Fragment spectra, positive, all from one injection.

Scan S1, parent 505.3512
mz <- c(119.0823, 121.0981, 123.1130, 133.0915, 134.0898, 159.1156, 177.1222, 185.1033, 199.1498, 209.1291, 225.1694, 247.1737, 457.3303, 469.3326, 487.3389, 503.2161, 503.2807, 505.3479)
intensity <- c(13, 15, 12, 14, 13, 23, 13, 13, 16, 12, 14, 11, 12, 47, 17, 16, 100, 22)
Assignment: The ion is C30H49O6+. Much of the strong signal is not assigned to this ion. Retention time: 4.1 min.

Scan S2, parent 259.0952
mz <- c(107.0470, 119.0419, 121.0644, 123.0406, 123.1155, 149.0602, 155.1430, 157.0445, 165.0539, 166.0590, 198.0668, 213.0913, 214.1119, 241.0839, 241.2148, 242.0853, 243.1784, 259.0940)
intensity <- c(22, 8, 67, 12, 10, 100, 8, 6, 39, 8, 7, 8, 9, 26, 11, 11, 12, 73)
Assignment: Tentative composition C15H15O4+. This scan alone may not settle the call. Retention time: 4.2 min.

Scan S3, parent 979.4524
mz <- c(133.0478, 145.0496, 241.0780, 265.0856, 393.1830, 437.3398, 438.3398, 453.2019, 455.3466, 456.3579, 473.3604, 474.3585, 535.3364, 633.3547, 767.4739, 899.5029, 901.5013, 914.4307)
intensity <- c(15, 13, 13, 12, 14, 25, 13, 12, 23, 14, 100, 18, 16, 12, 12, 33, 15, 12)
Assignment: [M+H]+ of C46H74O20S; probably Bacopaside I, CC(C)=CC1COC23CC4(CO2)C(CCC2C5(C)CCC(OC6OCC(O)C(OC7OC(COS(=O)(=O)O)C(O)C(O)C7O)C6OC6OC(CO)C(O)C6O)C(C)(C)C5CCC24C)C3C1(C)O or a near isomer. Likely class: Prenol lipids. Estimated probability 0.75. Retention time: 4.3 min.
Peaks: 914.4307: C45H70O17S+• | 455.3466: C30H47O3+ | 453.2019: C30H29O4+ | 265.0856: C17H13O3+ | 133.0478: C5H9O4+
Candidates for C46H74O20S [M+H]+, with the chance of each: Bacopaside I, CC(C)=CC1COC23CC4(CO2)C(CCC2C5(C)CCC(OC6OCC(O)C(OC7OC(COS(=O)(=O)O)C(O)C(O)C7O)C6OC6OC(CO)C(O)C6O)C(C)(C)C5CCC24C)C3C1(C)O 0.43 | CC(C)=CC1COC23CC4(CO2)C(CCC2C5(C)CCC(OC6OCC(O)C(OC7OC(COS(=O)(=O)O)C(O)C(O)C7OC7OCC(O)C(O)C7O)C6O)C(C)(C)C5CCC24C)C3C1(C)O 0.03 | none of these 0.54

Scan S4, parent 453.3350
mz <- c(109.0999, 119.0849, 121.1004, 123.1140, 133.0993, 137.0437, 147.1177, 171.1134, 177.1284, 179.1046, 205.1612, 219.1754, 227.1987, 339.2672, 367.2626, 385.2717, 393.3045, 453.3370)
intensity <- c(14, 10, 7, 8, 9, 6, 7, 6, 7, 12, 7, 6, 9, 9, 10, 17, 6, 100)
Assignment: Losses from the precursor: C5H8 to 385.2717. Low-mass fragments fit 121.1004 C9H13+, 119.0849 C9H11+, 109.0999 C8H13+. Retention time: 6.2 min.

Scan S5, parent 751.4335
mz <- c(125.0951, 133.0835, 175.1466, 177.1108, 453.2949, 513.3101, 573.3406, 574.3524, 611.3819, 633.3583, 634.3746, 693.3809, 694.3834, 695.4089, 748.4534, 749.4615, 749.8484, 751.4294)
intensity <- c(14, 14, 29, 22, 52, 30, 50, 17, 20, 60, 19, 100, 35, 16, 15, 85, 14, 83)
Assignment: No confident match or formula. Retention time: 6.7 min.

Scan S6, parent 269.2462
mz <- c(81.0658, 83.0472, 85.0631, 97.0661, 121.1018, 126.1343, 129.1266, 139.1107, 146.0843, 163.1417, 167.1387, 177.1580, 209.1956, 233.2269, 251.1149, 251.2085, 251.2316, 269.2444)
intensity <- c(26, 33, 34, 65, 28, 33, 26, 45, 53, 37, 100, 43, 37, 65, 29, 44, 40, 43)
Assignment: The ion is C17H33O2+. This scan alone may not settle the call. Much of the strong signal is not assigned to this ion. Retention time: 7.5 min.

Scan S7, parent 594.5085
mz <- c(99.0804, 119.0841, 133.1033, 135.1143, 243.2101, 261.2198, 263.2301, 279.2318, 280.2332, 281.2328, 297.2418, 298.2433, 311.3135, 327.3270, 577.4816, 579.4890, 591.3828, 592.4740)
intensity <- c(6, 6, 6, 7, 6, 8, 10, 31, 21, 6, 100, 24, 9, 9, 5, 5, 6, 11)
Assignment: Ion C36H68NO5+, likely [M+NH4]+ of C36H64O5; structure open. Estimated probability 0.75. Retention time: 9.0 min.
Peaks: 577.4816: C36H65O5+ (loss of NH3) | 297.2418: C18H33O3+ | 261.2198: C18H29O+ | 243.2101: C18H27+ | 119.0841: C9H11+ | 99.0804: C6H11O+

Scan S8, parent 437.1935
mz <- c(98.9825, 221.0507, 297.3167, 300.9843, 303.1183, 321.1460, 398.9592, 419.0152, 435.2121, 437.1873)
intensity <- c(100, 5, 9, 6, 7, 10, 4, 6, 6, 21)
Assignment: Tentative formulas, best first: C19H34O9P+ 0.18. Retention time: 10.4 min.

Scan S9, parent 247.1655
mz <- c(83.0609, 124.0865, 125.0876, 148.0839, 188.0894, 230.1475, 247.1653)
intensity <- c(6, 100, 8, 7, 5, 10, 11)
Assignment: The ion is C12H19N6+. This scan alone may not settle the call. Estimated probability 0.94. Retention time: 10.5 min.
Peaks: 247.1653: precursor | 124.0865: C6H10N3+ (loss of C6H9N3)

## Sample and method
Organism: Homo sapiens
MS platform: maXis
Study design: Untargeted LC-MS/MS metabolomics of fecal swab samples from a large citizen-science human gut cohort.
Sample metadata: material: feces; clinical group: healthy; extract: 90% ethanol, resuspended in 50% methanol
Dataset: AmericanGut3K dataset
Tags: Fecal
